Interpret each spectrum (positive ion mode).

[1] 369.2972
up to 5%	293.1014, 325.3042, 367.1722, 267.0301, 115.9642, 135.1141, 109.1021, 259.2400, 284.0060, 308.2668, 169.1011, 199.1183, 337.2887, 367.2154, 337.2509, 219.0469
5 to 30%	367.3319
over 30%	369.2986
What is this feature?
Fragments with one fitting formula: 169.1011 C13H13+. RT 9.5 min.

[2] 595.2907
up to 5%	507.2378 [C31H31N4O3+], 447.2228, 520.2462 [C34H34NO4+], 536.2795, 434.2087, 464.2509, 433.2055, 446.2109 [C31H28NO2+], 580.2652 [C34H36N4O5+•], 435.2590, 463.2482 [C30H31N4O+], 461.2256, 579.2565 [C34H35N4O5+], 537.2758
5 to 30%	535.2692 [C33H35N4O3+], 462.2409 [C32H32NO2+], 448.2325 [C27H32N2O4+•]
over 30%	595.2915 [C35H39N4O5+ precursor]
Which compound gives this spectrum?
Best ion formula, uncertain: C35H39N4O5+. Likely class: Tetrapyrroles and derivatives. RT 9.5 min.
Ranked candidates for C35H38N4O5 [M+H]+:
- 10% C=Cc1c(C)c2cc3nc(cc4nc(cc5[nH]c(cc1[nH]2)c(C)c5C(C)OC)C(C)=C4CCC(=O)O)C(CCC(=O)O)=C3C
- 90% other

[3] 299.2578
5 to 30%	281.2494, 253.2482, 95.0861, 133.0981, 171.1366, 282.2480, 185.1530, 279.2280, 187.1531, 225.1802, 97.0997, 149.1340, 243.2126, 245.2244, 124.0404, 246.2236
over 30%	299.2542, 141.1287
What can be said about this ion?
No confident match or formula. RT 10.6 min.

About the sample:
Sample origin: Mus musculus
Mass spectrometer: maXis
Preparation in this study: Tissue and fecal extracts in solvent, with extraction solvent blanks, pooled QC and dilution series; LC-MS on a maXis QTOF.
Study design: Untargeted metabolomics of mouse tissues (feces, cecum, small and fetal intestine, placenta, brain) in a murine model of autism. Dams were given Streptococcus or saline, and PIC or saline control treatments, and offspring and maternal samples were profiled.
Study: CalTech murine model autism study
Accession: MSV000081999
